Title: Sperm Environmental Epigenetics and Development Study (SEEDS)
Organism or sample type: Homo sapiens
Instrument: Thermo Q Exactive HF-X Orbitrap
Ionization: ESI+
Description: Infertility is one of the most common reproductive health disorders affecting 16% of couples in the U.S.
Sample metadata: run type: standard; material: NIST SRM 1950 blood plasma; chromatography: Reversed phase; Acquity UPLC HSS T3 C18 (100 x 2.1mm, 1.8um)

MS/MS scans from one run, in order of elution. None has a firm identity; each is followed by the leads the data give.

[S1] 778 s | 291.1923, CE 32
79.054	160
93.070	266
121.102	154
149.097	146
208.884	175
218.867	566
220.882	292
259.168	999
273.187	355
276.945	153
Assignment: Reads as inorganic or metal-containing ion. This scan alone may not settle the call.

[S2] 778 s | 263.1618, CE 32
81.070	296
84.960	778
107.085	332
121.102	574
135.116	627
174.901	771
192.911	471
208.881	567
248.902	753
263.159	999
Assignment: Reads as inorganic or metal-containing ion. This scan alone may not settle the call. The spectrum may be mixed.

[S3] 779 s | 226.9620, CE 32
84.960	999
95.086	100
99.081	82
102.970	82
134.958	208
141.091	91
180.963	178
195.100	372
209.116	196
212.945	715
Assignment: Not annotated. The spectrum may be mixed.

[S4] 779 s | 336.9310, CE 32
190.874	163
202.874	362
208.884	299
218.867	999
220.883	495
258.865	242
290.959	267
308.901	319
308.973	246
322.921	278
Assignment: Reads as inorganic or metal-containing ion. The spectrum may be mixed.

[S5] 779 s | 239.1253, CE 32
111.042	999 [C4H8NaO2+]
151.110	382 [C8H16NaO+ (C3H4O3 lost)]
224.963	248
Assignment: Best ion formula, uncertain: C11H20NaO4+. The spectrum may be mixed.

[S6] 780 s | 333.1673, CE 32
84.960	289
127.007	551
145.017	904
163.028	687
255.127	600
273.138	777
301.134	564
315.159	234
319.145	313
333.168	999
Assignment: No confident match or formula. The spectrum may be mixed.

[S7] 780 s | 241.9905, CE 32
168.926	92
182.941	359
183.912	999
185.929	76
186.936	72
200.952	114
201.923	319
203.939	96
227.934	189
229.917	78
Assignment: Reads as inorganic or metal-containing ion.

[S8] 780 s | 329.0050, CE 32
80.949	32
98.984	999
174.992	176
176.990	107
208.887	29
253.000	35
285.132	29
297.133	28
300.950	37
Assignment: Best ion formula, uncertain: C9H19Cl3O4P+. What was isolated is the M+2 isotope of that ion.

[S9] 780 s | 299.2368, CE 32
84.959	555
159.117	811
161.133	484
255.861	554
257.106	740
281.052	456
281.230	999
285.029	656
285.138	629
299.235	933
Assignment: By mass alone: 161.133 C12H17+, 159.117 C12H15+. The spectrum may be mixed.

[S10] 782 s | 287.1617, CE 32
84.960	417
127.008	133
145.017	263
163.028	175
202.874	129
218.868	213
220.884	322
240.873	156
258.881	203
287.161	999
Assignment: Best ion formula, uncertain: C16H24NaO3+. Another ion of the same compound would help confirm this. Some main peaks are unassigned, so the spectrum may be mixed.

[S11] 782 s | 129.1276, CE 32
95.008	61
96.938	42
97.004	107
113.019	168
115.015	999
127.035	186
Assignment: C8H17O+; most likely C8H16O as [M+H]+. No structure assigned. Some main peaks are unassigned, so the spectrum may be mixed. The spectrum may be mixed.

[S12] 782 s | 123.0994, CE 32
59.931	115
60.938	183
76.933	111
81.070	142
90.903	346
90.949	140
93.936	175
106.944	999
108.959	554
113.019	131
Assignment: Not annotated. The spectrum may be mixed.

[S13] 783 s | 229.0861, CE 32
105.034	378 [C7H5O+]
151.039	910 [C8H7O3+ (C6H6 lost)]
166.946	71
168.925	62
182.940	138
186.934	78
196.956	117
200.951	61
214.966	68
229.086	999 [precursor]
Assignment: Likely oxybenzone, COc1ccc(C(=O)c2ccccc2)c(O)c1 or a close isomer (C14H12O3, [M+H]+). Likely class: Benzene and substituted derivatives. The spectrum may be mixed.
Chance of each structure for C14H12O3 [M+H]+: 43% oxybenzone, COc1ccc(C(=O)c2ccccc2)c(O)c1; 57% something else

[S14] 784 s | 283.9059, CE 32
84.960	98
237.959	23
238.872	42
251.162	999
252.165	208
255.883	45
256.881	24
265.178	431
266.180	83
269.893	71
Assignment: Reads as inorganic or metal-containing ion. This scan alone may not settle the call. The spectrum may be mixed.

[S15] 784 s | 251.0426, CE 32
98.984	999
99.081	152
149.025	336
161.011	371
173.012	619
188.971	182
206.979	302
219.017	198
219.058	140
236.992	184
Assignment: By mass alone: 99.081 C6H11O+. The spectrum may be mixed.
